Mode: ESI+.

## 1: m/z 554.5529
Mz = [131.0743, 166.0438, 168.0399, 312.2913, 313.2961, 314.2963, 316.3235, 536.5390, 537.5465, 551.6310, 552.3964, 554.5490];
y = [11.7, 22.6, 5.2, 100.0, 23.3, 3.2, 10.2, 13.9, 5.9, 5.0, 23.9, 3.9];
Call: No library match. Candidate ion formulas, none certain: C35H72NO3+ (45% of fragment height). The first would be C35H71NO3 as [M+H]+. Assuming C35H72NO3+: assigned ions: 316.3235 C19H42NO2+, 312.2913 C19H38NO2+. Retention time: 716 s.

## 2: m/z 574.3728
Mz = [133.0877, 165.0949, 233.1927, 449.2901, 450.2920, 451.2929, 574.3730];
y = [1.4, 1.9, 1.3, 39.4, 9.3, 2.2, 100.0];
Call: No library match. Candidate ion formulas, none certain: C28H52N3O9+ (83% of fragment height). Retention time: 436 s.

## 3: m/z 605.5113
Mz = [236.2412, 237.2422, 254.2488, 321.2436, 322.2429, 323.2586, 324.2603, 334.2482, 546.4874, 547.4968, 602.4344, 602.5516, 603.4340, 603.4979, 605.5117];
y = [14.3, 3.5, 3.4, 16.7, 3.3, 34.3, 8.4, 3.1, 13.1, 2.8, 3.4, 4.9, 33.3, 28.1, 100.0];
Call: Tentative composition C36H70NaO5+. This ion alone may not settle the call. Retention time: 612 s.

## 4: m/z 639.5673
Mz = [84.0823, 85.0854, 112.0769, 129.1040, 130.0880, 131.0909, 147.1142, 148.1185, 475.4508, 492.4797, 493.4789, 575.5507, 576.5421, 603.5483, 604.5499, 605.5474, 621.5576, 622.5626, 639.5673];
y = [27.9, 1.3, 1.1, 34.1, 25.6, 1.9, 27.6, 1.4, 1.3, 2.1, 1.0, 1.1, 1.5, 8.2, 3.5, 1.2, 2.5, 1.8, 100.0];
label = ["C5H10N+", "", "", "C6H13N2O+", "C6H12NO2+", "", "C6H15N2O2+", "", "", "C32H62NO2+", "", "", "C37H70NO3+", "C38H71N2O3+", "", "", "C38H73N2O4+", "", "precursor"]
Call: C38H75N2O5+; most likely C38H74N2O5 as [M+H]+. No structure assigned. Estimated probability 0.95. Retention time: 494 s.
Candidates for C38H74N2O5 [M+H]+, with the chance of each: NCCCCC(NC(=O)CCCCCCCCCCCCCCCCCCCCCCCCCCCCCCC(=O)O)C(=O)O (in silico): 7%; CCCCCCCCCCCCCCCC(=O)OC(CCCCCCCCCCCCC)CC(=O)NC(CCCCN)C(=O)O (in silico): 6%; other: 87%

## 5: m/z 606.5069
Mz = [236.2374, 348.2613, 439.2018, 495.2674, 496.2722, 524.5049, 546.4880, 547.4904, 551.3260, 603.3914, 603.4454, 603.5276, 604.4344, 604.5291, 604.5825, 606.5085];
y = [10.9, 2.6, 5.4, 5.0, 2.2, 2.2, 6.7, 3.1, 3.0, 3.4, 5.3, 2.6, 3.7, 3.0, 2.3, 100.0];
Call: Composition C35H69NNaO5+; not identified further. This ion alone may not settle the call. Retention time: 616 s.

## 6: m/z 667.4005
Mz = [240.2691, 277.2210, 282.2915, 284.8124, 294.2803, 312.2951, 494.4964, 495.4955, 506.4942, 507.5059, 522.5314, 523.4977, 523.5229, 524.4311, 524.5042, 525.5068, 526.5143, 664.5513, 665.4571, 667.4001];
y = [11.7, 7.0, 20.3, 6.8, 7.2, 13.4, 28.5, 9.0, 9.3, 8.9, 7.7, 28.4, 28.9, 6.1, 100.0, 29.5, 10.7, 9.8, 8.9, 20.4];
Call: Tentative composition C34H60NaO11+. This ion alone may not settle the call. Some main peaks are unassigned, so the spectrum may be mixed. Retention time: 531 s.

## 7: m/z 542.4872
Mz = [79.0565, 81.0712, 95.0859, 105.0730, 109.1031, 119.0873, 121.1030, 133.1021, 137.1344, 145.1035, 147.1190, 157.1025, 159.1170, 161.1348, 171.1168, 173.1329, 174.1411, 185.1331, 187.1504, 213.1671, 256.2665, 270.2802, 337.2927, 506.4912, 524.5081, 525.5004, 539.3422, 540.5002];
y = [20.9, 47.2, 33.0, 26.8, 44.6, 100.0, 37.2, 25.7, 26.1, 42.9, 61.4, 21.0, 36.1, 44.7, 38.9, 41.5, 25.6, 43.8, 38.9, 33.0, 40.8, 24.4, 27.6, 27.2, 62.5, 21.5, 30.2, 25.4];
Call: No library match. No confident formula. By mass alone: 161.1348 C12H17+, 157.1025 C12H13+, 147.1190 C11H15+, 145.1035 C11H13+, 137.1344 C10H17+, 121.1030 C9H13+, 119.0873 C9H11+, 109.1031 C8H13+, 81.0712 C6H9+. Retention time: 585 s.

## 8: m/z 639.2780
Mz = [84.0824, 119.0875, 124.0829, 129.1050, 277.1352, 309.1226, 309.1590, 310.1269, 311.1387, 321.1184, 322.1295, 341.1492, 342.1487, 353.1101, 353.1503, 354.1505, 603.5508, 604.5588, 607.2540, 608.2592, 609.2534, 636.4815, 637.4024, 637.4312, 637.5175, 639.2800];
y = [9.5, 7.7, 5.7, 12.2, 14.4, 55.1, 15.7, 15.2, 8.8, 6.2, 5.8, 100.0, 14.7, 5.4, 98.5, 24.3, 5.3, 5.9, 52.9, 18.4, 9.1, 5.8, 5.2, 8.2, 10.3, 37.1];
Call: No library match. No confident formula. Precursor loses CH4O to 607.2540. By mass alone: 119.0875 C9H11+, 84.0824 C5H10N+. Retention time: 501 s.

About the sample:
Sample origin: Homo sapiens
Acquired on: maXis
Preparation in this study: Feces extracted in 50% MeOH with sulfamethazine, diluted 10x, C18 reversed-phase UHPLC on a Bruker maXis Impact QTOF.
This injection: treatment: no buffer; extract: 50% methanol; method: C18 RP-UHPLC, Bruker maXis Impact; clinical group: HIV infection with opioid and methamphetamine addiction; material: feces
Data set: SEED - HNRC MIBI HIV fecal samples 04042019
